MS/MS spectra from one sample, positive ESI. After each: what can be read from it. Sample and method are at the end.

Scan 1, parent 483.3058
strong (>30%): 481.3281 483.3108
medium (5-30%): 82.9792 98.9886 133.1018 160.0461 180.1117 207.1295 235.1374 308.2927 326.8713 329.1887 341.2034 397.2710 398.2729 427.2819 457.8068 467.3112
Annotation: Low-mass fragments fit 133.1018 C10H13+. No formula scored well. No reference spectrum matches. RT 394 s.

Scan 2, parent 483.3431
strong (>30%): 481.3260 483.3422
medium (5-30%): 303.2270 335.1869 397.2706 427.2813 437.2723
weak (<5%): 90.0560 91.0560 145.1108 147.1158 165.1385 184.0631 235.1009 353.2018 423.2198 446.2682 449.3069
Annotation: Best ion formula, uncertain: C29H48NaO4+. A better scan would help confirm this. RT 397 s.

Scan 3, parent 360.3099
strong (>30%): 264.2673 [C18H34N+ loss of C2H8O4] 282.2787 [C18H36NO+ loss of C2H6O3]
medium (5-30%): 93.0728 95.0858 [C7H11+] 121.1004 [C9H13+] 149.1520 252.2699 [C17H34N+ loss of C3H8O4] 254.2797 265.2669 270.2728 283.2778 300.2873 [C18H38NO2+ loss of C2H4O2] 300.3189 337.2046 338.2043 341.1708 342.2983 [C20H40NO3+ loss of H2O] 345.1887
Annotation: Tentatively the lipid Cer 20:0;O3 (C20H41NO4, [M+H]+). (p = 0.65). RT 401 s.

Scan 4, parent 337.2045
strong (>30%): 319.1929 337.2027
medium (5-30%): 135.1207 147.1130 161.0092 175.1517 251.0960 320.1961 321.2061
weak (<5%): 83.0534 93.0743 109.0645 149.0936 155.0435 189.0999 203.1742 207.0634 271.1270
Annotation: Neutral losses: H2O to 319.1929, C6H10O5 to 175.1517. No formula scored well. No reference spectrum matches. RT 403 s.

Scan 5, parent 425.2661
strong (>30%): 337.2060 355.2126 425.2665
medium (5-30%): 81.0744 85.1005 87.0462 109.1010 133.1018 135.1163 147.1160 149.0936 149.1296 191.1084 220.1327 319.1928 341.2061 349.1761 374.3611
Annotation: Best ion formula, uncertain: C25H38NaO4+. A better scan would help confirm this. RT 409 s.

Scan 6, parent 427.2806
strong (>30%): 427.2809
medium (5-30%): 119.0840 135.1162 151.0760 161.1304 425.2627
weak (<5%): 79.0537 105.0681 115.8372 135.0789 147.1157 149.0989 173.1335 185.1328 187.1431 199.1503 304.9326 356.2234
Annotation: Composition C25H40NaO4+; not identified further. Another ion of the same compound would help confirm this. RT 411 s.

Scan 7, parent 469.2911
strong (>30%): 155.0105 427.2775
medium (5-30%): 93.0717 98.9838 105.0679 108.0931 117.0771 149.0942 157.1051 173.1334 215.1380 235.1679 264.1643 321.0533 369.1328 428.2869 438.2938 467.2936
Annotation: Best ion formula, uncertain: C22H46O8P+. A better scan would help confirm this. RT 413 s.

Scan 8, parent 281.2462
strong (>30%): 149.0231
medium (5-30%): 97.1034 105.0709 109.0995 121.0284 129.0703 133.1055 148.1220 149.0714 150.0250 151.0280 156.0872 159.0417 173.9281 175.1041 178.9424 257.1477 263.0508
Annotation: Best ion formula, uncertain: C18H33O2+. A better scan would help confirm this. Much of the strong signal is not assigned to this ion. RT 417 s.

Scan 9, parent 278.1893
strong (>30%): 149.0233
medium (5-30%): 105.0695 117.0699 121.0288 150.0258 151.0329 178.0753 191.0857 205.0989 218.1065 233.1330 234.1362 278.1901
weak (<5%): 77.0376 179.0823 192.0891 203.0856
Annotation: Composition C20H24N+; not identified further. A better scan would help confirm this. Much of the strong signal is not assigned to this ion. RT 417 s.

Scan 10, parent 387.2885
strong (>30%): 95.0866 [C7H11+] 105.0706 [C8H9+] 107.0864 [C8H11+] 119.0863 [C9H11+] 121.1022 [C9H13+] 135.1169 [C10H15+] 147.1154 159.1166 [C12H15+] 161.1330 [C12H17+] 165.0908 [C10H13O2+] 171.1180 [C13H15+] 173.1328 [C13H17+] 187.1483 [C14H19+] 213.1644 [C16H21+ loss of C9H18O3] 215.1797 [C16H23+ loss of C9H16O3] 319.2385 337.2537 [C24H33O+ loss of CH6O2] 371.2940
Annotation: Composition C25H39O3+; not identified further. (p = 1.00). RT 424 s.
Candidates, with the chance of each: 6% Cholic Acid, Methyl Ester, COC(=O)CCC(C)C1CCC2C3C(O)CC4CC(O)CCC4(C)C3CC(O)C12C as [M+H-2H2O]+ | 5% 7b-Hydroxy-3-oxo-5b-cholan-24-oate, COC(=O)CCC(C)C1CCC2C3C(O)CC4CC(=O)CCC4(C)C3CCC12C as [M+H-H2O]+ | 4% COC(=O)CCC(C)C1CCC2C3CCC4CC(=O)CCC4(C)C3CC(O)C12C as [M+H-H2O]+ | 85% something else

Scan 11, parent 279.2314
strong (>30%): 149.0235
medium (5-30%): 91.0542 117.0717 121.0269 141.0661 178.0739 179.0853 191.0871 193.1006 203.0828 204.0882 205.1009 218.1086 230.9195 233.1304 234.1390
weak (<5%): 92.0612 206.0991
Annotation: Best ion formula, uncertain: C18H31O2+. A better scan would help confirm this. Much of the strong signal is not assigned to this ion. RT 428 s.

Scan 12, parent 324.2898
strong (>30%): 93.0708 [C7H9+] 95.0863 [C7H11+] 105.0702 [C8H9+] 109.1026 147.1152 306.2763
medium (5-30%): 81.0707 [C6H9+] 91.0546 [C7H7+] 97.0651 [C6H9O+] 119.0850 [C9H11+] 121.1011 [C9H13+] 123.1177 [C9H15+] 133.1031 134.1046 135.1156 [C10H15+ loss of C10H23NO2] 222.1879 307.2669 324.2909 [precursor]
Annotation: C20H38NO2+; most likely C20H37NO2 as [M+H]+. No structure assigned. (p = 0.91). RT 433 s.

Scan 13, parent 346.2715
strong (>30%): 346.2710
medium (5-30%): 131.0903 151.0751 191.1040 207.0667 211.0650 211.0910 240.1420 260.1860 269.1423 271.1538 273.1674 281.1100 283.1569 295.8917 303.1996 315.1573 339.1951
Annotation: Best ion formula, uncertain: C20H37NNaO2+. A better scan would help confirm this. RT 434 s.

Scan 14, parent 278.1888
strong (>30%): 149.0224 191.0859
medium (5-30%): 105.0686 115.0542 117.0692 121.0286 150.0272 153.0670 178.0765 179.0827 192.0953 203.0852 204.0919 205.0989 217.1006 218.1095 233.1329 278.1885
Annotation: Best ion formula, uncertain: C20H24N+. Much of the strong signal is not assigned to this ion. RT 439 s.

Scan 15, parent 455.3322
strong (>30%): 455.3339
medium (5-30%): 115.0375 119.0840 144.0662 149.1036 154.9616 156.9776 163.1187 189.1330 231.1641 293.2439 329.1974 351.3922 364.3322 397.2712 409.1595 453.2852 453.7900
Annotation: Best ion formula, uncertain: C24H48NaO6+. A better scan would help confirm this. Much of the strong signal is not assigned to this ion. RT 440 s.

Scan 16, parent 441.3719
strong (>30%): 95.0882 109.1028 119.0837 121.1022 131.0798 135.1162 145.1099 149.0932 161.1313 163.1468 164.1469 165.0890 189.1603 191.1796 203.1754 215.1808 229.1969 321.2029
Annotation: Composition C30H49O2+; not identified further. Much of the strong signal is not assigned to this ion. RT 442 s.

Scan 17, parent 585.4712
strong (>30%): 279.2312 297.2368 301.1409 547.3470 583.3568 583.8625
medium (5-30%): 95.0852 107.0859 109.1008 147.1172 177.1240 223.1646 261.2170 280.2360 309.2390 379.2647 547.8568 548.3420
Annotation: Best ion formula, uncertain: C34H65O7+. Much of the strong signal is not assigned to this ion. RT 445 s.

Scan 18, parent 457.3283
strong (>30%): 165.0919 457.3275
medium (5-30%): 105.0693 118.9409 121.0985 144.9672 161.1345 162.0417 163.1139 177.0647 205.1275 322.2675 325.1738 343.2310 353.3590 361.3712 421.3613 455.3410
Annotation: Best ion formula, uncertain: C29H45O4+. This spectrum alone may not be enough to confirm it. Much of the strong signal is not assigned to this ion. RT 448 s.

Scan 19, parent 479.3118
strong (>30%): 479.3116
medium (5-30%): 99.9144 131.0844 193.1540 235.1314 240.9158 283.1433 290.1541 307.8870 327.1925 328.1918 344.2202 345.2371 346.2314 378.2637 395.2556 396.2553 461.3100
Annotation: Best ion formula, uncertain: C29H44NaO4+. A better scan would help confirm this. RT 456 s.

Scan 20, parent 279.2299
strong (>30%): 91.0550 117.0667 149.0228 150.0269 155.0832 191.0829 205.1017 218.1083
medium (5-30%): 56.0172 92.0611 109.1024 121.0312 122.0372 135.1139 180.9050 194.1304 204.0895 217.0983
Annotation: Composition C18H31O2+; not identified further. A better scan would help confirm this. Much of the strong signal is not assigned to this ion. RT 466 s.

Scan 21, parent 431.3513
strong (>30%): 151.0758 [C9H11O2+]
medium (5-30%): 90.9837 95.0839 98.9885 109.0709 109.1020 [C8H13+] 152.0779 155.1497 157.0024 169.0289 191.1085 196.1159 202.1047 203.1206 249.1368 256.2597 334.8445 429.2508
Annotation: Best ion formula, uncertain: C28H47O3+. (p = 0.88). RT 468 s.

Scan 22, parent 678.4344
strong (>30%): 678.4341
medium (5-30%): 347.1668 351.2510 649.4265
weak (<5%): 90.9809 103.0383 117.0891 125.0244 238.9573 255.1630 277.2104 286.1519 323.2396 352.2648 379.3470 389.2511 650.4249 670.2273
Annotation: Low-mass fragments fit 125.0244 C6H5O3+, 103.0383 C4H7O3+. No formula scored well. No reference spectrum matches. RT 473 s.

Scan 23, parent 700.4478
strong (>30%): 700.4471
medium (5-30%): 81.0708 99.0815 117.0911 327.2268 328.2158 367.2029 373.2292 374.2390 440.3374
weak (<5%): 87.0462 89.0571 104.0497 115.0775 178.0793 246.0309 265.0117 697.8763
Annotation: Low-mass fragments fit 104.0497 C7H6N+, 99.0815 C6H11O+, 81.0708 C6H9+. No formula scored well. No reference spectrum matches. RT 474 s.

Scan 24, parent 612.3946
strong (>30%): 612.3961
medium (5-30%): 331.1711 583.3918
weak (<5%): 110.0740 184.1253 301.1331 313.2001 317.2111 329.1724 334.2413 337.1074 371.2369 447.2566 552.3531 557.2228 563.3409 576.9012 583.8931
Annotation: No formula scored well. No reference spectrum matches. RT 480 s.

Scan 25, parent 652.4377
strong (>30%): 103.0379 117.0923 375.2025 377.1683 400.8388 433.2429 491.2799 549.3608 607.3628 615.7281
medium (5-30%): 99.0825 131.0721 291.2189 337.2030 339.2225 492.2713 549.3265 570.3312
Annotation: Low-mass fragments fit 117.0923 C6H13O2+, 103.0379 C4H7O3+. No formula scored well. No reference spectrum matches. RT 490 s.

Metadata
Species: Mus musculus
Instrument: maXis
Treatment: 2FL in drinking water
Time: day of treatment: d1
Material: feces
Treatment stage: Treatment
Method: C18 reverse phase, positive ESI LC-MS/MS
